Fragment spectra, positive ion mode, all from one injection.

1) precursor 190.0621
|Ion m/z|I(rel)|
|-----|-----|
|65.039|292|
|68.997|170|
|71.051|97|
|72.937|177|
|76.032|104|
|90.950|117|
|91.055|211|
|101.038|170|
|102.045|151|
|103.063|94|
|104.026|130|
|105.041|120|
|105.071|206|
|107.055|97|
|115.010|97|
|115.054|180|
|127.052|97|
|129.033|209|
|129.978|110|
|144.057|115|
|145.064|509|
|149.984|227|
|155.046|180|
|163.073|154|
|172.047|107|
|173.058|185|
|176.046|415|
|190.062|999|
Formula candidates: C7H13NO3P+, score 0.41; C8H13ClNO2+, score 0.15. Losses from the precursor: CH2O2 to 144.057. Small ions: 115.054 C9H7+, 101.038 C8H5+, 65.039 C5H5+. Observed at 2.4 min.

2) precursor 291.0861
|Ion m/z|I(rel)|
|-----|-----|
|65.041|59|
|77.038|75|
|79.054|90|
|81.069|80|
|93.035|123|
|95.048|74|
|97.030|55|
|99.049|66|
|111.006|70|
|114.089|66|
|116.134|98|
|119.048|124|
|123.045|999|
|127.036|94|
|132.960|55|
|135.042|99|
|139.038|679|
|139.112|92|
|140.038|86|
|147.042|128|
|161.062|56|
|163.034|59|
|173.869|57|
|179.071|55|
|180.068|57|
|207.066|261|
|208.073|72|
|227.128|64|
Ion formula C15H15O6+; adduct and structure open. This scan alone may not settle the call. Observed at 2.5 min.

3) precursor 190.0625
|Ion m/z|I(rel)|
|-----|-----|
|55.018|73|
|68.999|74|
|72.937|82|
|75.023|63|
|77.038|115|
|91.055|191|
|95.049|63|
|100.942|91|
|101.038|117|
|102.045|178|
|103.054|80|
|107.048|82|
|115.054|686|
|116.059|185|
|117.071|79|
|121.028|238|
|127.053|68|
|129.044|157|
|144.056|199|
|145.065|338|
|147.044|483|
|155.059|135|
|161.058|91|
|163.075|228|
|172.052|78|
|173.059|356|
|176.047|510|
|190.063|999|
Formula candidates: C7H13NO3P+, score 0.62. Top candidate: [M+H]+ of C7H12NO3P. If C7H13NO3P+: assigned ions: 176.047 C6H11NO3P+, 91.055 C7H7+, 77.038 C6H5+. Losses from the precursor: H2O to 172.052, CH2O2 to 144.056. Observed at 2.5 min.

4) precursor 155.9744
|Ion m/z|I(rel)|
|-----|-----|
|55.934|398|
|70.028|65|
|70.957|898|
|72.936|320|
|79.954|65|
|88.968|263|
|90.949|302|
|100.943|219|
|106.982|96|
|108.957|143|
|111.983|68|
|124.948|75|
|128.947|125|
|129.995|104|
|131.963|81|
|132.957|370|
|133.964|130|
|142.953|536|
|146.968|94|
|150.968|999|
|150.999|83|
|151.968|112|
Likely inorganic or metal-containing ion. (p = 0.80). Observed at 2.1 min.

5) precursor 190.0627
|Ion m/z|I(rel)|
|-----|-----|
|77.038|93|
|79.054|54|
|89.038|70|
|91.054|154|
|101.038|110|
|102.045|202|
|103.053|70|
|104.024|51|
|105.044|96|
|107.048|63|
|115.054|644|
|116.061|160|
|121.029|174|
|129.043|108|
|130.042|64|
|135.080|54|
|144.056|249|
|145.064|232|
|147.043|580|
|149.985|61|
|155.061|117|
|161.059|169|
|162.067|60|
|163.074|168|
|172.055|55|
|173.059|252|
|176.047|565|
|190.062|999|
Formula candidates: C7H13NO3P+, score 0.40. Losses from the precursor: CH2O2 to 144.056. Small ions: 115.054 C9H7+, 101.038 C8H5+, 89.038 C7H5+, 79.054 C6H7+, 77.038 C6H5+. Observed at 2.5 min.

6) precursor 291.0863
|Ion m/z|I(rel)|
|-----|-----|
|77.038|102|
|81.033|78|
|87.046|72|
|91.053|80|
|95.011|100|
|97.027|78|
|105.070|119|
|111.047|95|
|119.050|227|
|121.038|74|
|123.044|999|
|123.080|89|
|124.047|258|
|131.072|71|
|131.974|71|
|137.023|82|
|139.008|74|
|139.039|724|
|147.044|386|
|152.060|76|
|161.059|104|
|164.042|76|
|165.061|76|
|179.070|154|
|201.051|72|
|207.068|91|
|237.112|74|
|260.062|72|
[M+H]+ of C15H14O6; best candidate, uncertain: epicatechin, Oc1cc(O)c2c(c1)OC(c1ccc(O)c(O)c1)C(O)C2. (p = 0.63). Observed at 2.5 min.
Chance of each structure for C15H14O6 [M+H]+: epicatechin, Oc1cc(O)c2c(c1)OC(c1ccc(O)c(O)c1)C(O)C2, p=0.63 | 3`,4,4`,5,7-Pentahydroxyflavan, Oc1cc(O)c2c(c1)OC(c1ccc(O)c(O)c1)CC2O, p=0.11 | 2-(3,4-dihydroxyphenyl)-2-methoxy-3H-1-benzofuran-4,6-diol, COC1(c2ccc(O)c(O)c2)Cc2c(O)cc(O)cc2O1, p=0.09 | Oc1cc(O)c(CC2OC2c2ccc(O)c(O)c2)c(O)c1, p=0.04 | something else, p=0.13
Fragment ions: m/z 179.070 C10H11O3+ | m/z 161.059 C10H9O2+ | m/z 147.044 C9H7O2+ | m/z 139.039 C7H7O3+ | m/z 137.023 C7H5O3+ | m/z 123.080 C8H11O+ | m/z 123.044 C7H7O2+ | m/z 105.070 C8H9+ | m/z 97.027 C5H5O2+ | m/z 81.033 C5H5O+ | m/z 77.038 C6H5+

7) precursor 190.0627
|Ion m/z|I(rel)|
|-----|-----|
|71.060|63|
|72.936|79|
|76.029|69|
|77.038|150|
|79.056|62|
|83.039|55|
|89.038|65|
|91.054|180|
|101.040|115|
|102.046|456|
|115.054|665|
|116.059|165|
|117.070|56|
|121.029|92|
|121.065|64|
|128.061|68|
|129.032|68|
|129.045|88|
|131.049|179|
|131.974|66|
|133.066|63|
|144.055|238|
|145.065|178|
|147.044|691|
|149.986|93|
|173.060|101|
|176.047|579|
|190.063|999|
Formula candidates: C7H13NO3P+, score 0.53. Top candidate: [M+H]+ of C7H12NO3P. If C7H13NO3P+: fragment formulas: 176.047 C6H11NO3P+, 91.054 C7H7+, 89.038 C7H5+, 77.038 C6H5+. Observed at 2.4 min.

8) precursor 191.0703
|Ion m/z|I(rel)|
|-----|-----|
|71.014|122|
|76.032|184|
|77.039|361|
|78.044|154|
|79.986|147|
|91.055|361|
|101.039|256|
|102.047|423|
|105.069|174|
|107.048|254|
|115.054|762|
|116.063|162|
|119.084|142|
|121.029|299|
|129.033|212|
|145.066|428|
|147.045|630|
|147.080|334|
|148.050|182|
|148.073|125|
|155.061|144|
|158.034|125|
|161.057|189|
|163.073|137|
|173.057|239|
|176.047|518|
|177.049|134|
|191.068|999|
Ion C11H11O3+, likely [M+H]+ of C11H10O3; structure open. Observed at 2.4 min.

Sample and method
Species: Nepenthes x ventrata
MS platform: Bruker Daltonics maXis series
Study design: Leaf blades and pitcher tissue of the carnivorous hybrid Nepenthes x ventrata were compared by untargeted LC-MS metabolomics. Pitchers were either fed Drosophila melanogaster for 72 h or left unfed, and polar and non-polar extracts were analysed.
Treatment: untreated (no prey)
Method: diluted 1:10 injection, positive mode
Extract: non-polar (MTBE)
Material: pitcher tissue
Time: 72 h
Title: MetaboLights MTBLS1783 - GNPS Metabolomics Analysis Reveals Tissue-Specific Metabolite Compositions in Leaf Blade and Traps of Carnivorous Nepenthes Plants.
